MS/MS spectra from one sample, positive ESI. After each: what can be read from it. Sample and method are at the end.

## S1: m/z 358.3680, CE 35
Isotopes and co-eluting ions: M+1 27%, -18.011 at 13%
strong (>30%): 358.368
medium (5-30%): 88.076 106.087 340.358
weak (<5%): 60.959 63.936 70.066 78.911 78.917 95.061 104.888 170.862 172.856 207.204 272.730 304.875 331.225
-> Ion formula probably C22H48NO2+. RT = 0.8 min

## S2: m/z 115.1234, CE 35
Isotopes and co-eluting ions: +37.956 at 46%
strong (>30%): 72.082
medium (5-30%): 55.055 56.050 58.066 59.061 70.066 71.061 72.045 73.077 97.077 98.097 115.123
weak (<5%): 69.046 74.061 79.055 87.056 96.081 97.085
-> Ion C6H15N2+, likely [M+H]+ of C6H14N2; structure open. RT = 0.7 min.
Peak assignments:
  55.055: C4H7+ (C2H8N2 lost)
  56.050: C3H6N+ (C3H9N lost)
  58.066: C3H8N+ (C3H7N lost)
  59.061: C2H7N2+ (C4H8 lost)
  70.066: C4H8N+ (C2H7N lost)
  71.061: C3H7N2+ (C3H8 lost)
  72.082: C4H10N+ (C2H5N lost)
  73.077: C3H9N2+ (C3H6 lost)
  98.097: C6H12N+ (NH3 lost)
  115.123: C6H15N2+ precursor

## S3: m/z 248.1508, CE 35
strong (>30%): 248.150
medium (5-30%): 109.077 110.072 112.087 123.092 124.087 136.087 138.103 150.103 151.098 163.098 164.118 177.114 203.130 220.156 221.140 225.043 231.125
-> Ion formula probably C12H18N5O+. This ion alone may not settle the call. The spectrum may be mixed. RT = 0.8 min.
Peak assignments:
  109.077: C6H9N2+
  110.072: C5H8N3+
  112.087: C5H10N3+
  123.092: C7H11N2+
  124.087: C6H10N3+
  136.087: C7H10N3+
  138.103: C7H12N3+
  150.103: C8H12N3+ (C4H6N2O lost)
  151.098: C7H11N4+ (C5H7NO lost)
  163.098: C8H11N4+ (C4H7NO lost)
  164.118: C9H14N3+ (C3H4N2O lost)
  203.130: C11H15N4+ (CH3NO lost)
  220.156: C11H18N5+ (CO lost)
  231.125: C12H15N4O+ (NH3 lost)
  248.150: C12H18N5O+ precursor

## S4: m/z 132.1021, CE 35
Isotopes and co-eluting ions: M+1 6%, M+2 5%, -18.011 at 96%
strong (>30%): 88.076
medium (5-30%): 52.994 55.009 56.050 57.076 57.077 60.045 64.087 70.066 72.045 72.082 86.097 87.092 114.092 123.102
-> Ion C6H14NO2+, likely [M+H]+ of C6H13NO2; structure open. RT = 0.8 min.
Peak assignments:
  56.050: C3H6N+ (C3H8O2 lost)
  60.045: C2H6NO+ (C4H8O lost)
  70.066: C4H8N+ (C2H6O2 lost)
  72.045: C3H6NO+ (C3H8O lost)
  72.082: C4H10N+ (C2H4O2 lost)
  86.097: C5H12N+ (CH2O2 lost)
  88.076: C4H10NO+ (C2H4O lost)
  114.092: C6H12NO+ (H2O lost)
Structure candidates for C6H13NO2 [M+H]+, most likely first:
  4-(2-Hydroxyethyl)morpholine, OCCN1CCOCC1, p=0.17
  other, p=0.83

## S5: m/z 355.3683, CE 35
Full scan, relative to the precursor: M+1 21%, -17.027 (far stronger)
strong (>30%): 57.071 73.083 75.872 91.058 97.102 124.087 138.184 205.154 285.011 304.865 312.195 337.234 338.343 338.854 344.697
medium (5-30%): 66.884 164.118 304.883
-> Ion formula probably C22H47N2O+. Some main peaks are unassigned, so the spectrum may be mixed. RT = 0.8 min

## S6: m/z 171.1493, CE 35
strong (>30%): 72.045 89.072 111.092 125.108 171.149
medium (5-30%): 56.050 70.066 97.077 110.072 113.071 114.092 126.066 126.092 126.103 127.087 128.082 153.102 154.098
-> Ion C9H19N2O+, likely [M+H]+ of C9H18N2O; structure open. The spectrum may be mixed. RT = 0.6 min.
Peak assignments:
  56.050: C3H6N+
  70.066: C4H8N+
  72.045: C3H6NO+ (C6H13N lost)
  89.072: C3H9N2O+ (C6H10 lost)
  97.077: C5H9N2+ (C4H10O lost)
  111.092: C6H11N2+ (C3H8O lost)
  113.071: C5H9N2O+ (C4H10 lost)
  114.092: C6H12NO+ (C3H7N lost)
  125.108: C7H13N2+ (C2H6O lost)
  126.092: C7H12NO+ (C2H7N lost)
  127.087: C6H11N2O+ (C3H8 lost)
  171.149: C9H19N2O+ precursor

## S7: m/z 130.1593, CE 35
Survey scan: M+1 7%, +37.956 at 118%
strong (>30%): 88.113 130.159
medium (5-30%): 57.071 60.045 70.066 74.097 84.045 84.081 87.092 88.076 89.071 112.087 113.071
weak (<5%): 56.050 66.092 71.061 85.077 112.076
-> Ion formula probably C8H20N+. RT = 0.7 min

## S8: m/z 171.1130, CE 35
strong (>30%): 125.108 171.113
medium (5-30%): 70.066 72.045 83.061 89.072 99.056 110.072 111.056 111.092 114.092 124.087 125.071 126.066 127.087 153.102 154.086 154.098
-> Ion C8H15N2O2+, likely [M+H]+ of C8H14N2O2; structure open. The spectrum may be mixed. RT = 0.7 min.
Peak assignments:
  70.066: C4H8N+
  72.045: C3H6NO+ (C5H9NO lost)
  83.061: C4H7N2+ (C4H8O2 lost)
  89.072: C3H9N2O+ (C5H6O lost)
  99.056: C4H7N2O+ (C4H8O lost)
  111.056: C5H7N2O+ (C3H8O lost)
  111.092: C6H11N2+ (C2H4O2 lost)
  114.092: C6H12NO+ (C2H3NO lost)
  125.071: C6H9N2O+ (C2H6O lost)
  125.108: C7H13N2+ (CH2O2 lost)
  127.087: C6H11N2O+ (C2H4O lost)
  153.102: C8H13N2O+ (H2O lost)
  154.086: C8H12NO2+ (NH3 lost)
  171.113: C8H15N2O2+ precursor

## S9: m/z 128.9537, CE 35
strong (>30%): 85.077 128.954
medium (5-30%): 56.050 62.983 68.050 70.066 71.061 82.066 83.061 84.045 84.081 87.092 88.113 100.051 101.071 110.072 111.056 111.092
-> Formula: undetermined. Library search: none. RT = 0.8 min

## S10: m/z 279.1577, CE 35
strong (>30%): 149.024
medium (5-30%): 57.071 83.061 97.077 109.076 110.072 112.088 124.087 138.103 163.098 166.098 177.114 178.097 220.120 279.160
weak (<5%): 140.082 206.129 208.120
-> By mass alone: 163.098 C8H11N4+, 138.103 C7H12N3+, 124.087 C6H10N3+, 112.088 C5H10N3+, 110.072 C5H8N3+, 109.076 C6H9N2+, 97.077 C5H9N2+, 83.061 C4H7N2+. Formula: undetermined. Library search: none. The spectrum may be mixed. RT = 0.7 min

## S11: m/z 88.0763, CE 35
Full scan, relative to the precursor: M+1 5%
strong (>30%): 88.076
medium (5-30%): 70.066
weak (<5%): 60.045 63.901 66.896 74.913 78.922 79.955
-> Mass differences fit H2O to 70.066, C2H4 to 60.045. By mass alone: 70.066 C4H8N+. Formula: undetermined. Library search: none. RT = 0.7 min

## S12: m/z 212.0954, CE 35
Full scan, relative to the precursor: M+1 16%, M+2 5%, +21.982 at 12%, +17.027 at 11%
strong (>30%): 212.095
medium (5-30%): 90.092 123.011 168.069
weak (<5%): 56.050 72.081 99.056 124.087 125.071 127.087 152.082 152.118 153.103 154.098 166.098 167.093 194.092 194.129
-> The ion is C7H18NO4S+. Likely class: Organic sulfonic acids and derivatives. A better scan would help confirm this. RT = 0.8 min.
Peak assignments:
  56.050: C3H6N+
  72.081: C4H10N+
  90.092: C4H12NO+
  123.011: C3H7O3S+ (C4H11NO lost)
  168.069: C5H14NO3S+ (C2H4O lost)
  212.095: C7H18NO4S+ precursor
Structure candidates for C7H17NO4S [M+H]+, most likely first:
  C[N+](C)(CCO)CCCS(=O)(=O)[O-], p=0.30
  other, p=0.70

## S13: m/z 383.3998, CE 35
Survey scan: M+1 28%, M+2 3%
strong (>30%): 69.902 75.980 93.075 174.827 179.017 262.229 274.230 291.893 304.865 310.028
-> Ion formula probably C24H51N2O+. This ion alone may not settle the call. Some main peaks are unassigned, so the spectrum may be mixed. RT = 0.8 min

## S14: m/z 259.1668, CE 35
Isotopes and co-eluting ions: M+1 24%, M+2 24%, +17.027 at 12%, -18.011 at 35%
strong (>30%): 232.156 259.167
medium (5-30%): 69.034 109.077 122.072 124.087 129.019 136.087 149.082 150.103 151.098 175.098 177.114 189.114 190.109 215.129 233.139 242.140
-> Ion formula probably C13H19N6+. This ion alone may not settle the call. RT = 0.8 min.
Peak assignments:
  109.077: C6H9N2+
  122.072: C6H8N3+
  124.087: C6H10N3+
  136.087: C7H10N3+
  149.082: C7H9N4+
  150.103: C8H12N3+
  151.098: C7H11N4+
  175.098: C9H11N4+ (C4H8N2 lost)
  189.114: C10H13N4+ (C3H6N2 lost)
  190.109: C9H12N5+ (C4H7N lost)
  232.156: C12H18N5+ (HCN lost)
  259.167: C13H19N6+ precursor

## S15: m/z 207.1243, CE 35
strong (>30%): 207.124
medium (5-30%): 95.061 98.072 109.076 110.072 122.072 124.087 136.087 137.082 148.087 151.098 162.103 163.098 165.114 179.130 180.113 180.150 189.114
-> Ion formula probably C10H15N4O+. The spectrum may be mixed. RT = 0.8 min.
Peak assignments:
  95.061: C5H7N2+
  98.072: C4H8N3+
  109.076: C6H9N2+ (C4H6N2O lost)
  110.072: C5H8N3+ (C5H7NO lost)
  122.072: C6H8N3+ (C4H7NO lost)
  124.087: C6H10N3+ (C4H5NO lost)
  136.087: C7H10N3+ (C3H5NO lost)
  137.082: C6H9N4+ (C4H6O lost)
  148.087: C8H10N3+ (C2H5NO lost)
  151.098: C7H11N4+ (C3H4O lost)
  162.103: C9H12N3+ (CH3NO lost)
  163.098: C8H11N4+ (C2H4O lost)
  165.114: C8H13N4+ (C2H2O lost)
  179.130: C9H15N4+ (CO lost)
  180.113: C9H14N3O+ (HCN lost)
  189.114: C10H13N4+ (H2O lost)
  207.124: C10H15N4O+ precursor

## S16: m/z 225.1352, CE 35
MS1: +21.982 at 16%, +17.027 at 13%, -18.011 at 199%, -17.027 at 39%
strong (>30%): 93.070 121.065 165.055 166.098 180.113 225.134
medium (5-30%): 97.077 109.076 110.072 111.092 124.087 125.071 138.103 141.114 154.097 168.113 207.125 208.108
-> Ion formula probably C10H17N4O2+. This ion alone may not settle the call. RT = 0.8 min.
Peak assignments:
  93.070: C7H9+
  97.077: C5H9N2+
  109.076: C6H9N2+
  110.072: C5H8N3+
  111.092: C6H11N2+
  121.065: C8H9O+
  124.087: C6H10N3+
  125.071: C6H9N2O+
  138.103: C7H12N3+ (C3H5NO2 lost)
  141.114: C6H13N4+ (C4H4O2 lost)
  154.097: C7H12N3O+ (C3H5NO lost)
  165.055: C7H7N3O2+•
  166.098: C8H12N3O+ (C2H5NO lost)
  168.113: C8H14N3O+ (C2H3NO lost)
  180.113: C9H14N3O+ (CH3NO lost)
  207.125: C10H15N4O+ (H2O lost)
  208.108: C10H14N3O2+ (NH3 lost)
  225.134: C10H17N4O2+ precursor

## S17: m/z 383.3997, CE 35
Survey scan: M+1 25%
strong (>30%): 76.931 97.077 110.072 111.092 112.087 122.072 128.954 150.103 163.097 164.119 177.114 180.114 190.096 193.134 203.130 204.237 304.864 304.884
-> Ion formula probably C24H51N2O+. This ion alone may not settle the call. RT = 0.6 min

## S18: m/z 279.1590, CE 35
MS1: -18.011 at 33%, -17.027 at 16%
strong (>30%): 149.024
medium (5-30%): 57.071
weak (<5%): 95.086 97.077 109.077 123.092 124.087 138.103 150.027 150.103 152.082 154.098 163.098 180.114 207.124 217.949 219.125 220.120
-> [M+H]+ of C16H22O4; a weak lead is Dibutyl phthalate, CCCCOC(=O)c1ccccc1C(=O)OCCCC or something close to it. A better scan would help confirm this. RT = 0.8 min.
Peak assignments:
  57.071: C4H9+
  149.024: C8H5O3+
Structure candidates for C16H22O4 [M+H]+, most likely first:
  Dibutyl phthalate, CCCCOC(=O)c1ccccc1C(=O)OCCCC, p=0.63
  Diisobutyl phthalate, CC(C)COC(=O)c1ccccc1C(=O)OCC(C)C, p=0.07
  other, p=0.30

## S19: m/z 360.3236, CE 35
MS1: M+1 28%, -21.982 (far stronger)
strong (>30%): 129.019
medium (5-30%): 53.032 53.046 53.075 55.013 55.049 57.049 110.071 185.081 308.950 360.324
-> The ion is C22H43NNaO+. This ion alone may not settle the call. RT = 0.8 min

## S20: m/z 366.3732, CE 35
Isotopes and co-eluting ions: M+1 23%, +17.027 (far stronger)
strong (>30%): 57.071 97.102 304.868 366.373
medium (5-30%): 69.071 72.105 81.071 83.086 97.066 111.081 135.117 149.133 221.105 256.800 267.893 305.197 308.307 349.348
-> The ion is C24H48NO+. A better scan would help confirm this. RT = 0.8 min.
Peak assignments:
  57.071: C4H9+
  69.071: C5H9+
  81.071: C6H9+
  83.086: C6H11+
  97.066: C6H9O+
  97.102: C7H13+
  111.081: C7H11O+
  135.117: C10H15+
  149.133: C11H17+
  349.348: C24H45O+ (NH3 lost)
  366.373: C24H48NO+ precursor

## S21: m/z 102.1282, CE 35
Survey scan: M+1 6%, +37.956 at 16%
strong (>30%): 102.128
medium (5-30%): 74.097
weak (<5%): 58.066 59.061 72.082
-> [M+H]+ of C6H15N; best candidate, uncertain: Triethylamine, CCN(CC)CC. Likely class: Organonitrogen compounds. RT = 0.8 min.
Peak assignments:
  58.066: C3H8N+ (C3H8 lost)
  72.082: C4H10N+ (C2H6 lost)
  74.097: C4H12N+ (C2H4 lost)
  102.128: C6H16N+ precursor
Structure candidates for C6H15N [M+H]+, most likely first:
  Triethylamine, CCN(CC)CC, p=0.55
  other, p=0.45

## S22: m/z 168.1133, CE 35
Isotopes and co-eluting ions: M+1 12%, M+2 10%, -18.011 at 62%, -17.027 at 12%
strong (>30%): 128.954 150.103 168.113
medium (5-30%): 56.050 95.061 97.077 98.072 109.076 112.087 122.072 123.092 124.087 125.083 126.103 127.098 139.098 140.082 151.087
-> Ion C8H14N3O+, likely [M+H]+ of C8H13N3O; structure open. RT = 0.8 min.
Peak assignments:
  56.050: C3H6N+
  95.061: C5H7N2+ (C3H7NO lost)
  97.077: C5H9N2+ (C3H5NO lost)
  98.072: C4H8N3+ (C4H6O lost)
  109.076: C6H9N2+ (C2H5NO lost)
  112.087: C5H10N3+ (C3H4O lost)
  122.072: C6H8N3+ (C2H6O lost)
  123.092: C7H11N2+ (CH3NO lost)
  124.087: C6H10N3+ (C2H4O lost)
  126.103: C6H12N3+ (C2H2O lost)
  140.082: C6H10N3O+ (C2H4 lost)
  150.103: C8H12N3+ (H2O lost)
  151.087: C8H11N2O+ (NH3 lost)
  168.113: C8H14N3O+ precursor
Structure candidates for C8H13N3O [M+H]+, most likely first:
  CC(=O)N(C)CCc1c[nH]cn1 (in silico), p=0.15
  other, p=0.85

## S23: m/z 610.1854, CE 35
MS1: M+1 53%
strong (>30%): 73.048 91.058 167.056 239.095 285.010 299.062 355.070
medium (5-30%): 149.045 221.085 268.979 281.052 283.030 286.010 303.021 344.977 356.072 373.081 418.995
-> Reads as siloxane background ion. RT = 0.8 min

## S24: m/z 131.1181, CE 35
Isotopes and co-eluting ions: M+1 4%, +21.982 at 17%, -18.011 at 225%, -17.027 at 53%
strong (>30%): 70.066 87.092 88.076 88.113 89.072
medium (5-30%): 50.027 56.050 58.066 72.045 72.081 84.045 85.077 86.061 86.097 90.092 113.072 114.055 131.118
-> Ion C6H15N2O+, likely [M+H]+ of C6H14N2O; structure open. RT = 0.7 min.
Peak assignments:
  56.050: C3H6N+ (C3H9NO lost)
  58.066: C3H8N+ (C3H7NO lost)
  70.066: C4H8N+ (C2H7NO lost)
  72.045: C3H6NO+ (C3H9N lost)
  72.081: C4H10N+ (C2H5NO lost)
  85.077: C4H9N2+ (C2H6O lost)
  86.061: C4H8NO+ (C2H7N lost)
  86.097: C5H12N+ (CH3NO lost)
  87.092: C4H11N2+ (C2H4O lost)
  88.076: C4H10NO+ (C2H5N lost)
  88.113: C5H14N+ (HNCO lost)
  89.072: C3H9N2O+ (C3H6 lost)
  90.092: C4H12NO+ (C2H3N lost)
  131.118: C6H15N2O+ precursor

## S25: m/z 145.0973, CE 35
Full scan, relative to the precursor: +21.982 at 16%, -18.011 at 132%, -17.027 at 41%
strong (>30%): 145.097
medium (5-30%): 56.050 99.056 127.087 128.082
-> The ion is C6H13N2O2+. RT = 0.8 min.
Peak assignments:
  56.050: C3H6N+ (C3H7NO2 lost)
  99.056: C4H7N2O+ (C2H6O lost)
  127.087: C6H11N2O+ (H2O lost)
  145.097: C6H13N2O2+ precursor
Structure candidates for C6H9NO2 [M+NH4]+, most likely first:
  Isoguvacine, O=C(O)C1=CCNCC1, p=0.20
  other, p=0.80

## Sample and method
Source: Bacteroides thetaiotaomicron
Acquired on: Thermo Q-Exactive HF
Run details: time: 24 h; method: HILIC-HRMS; treatment: 13C-labelled inulin tracer; strain: ATCC 29148; material: microbial cells; sample source: Bacteroides thetaiotaomicron cells
Project: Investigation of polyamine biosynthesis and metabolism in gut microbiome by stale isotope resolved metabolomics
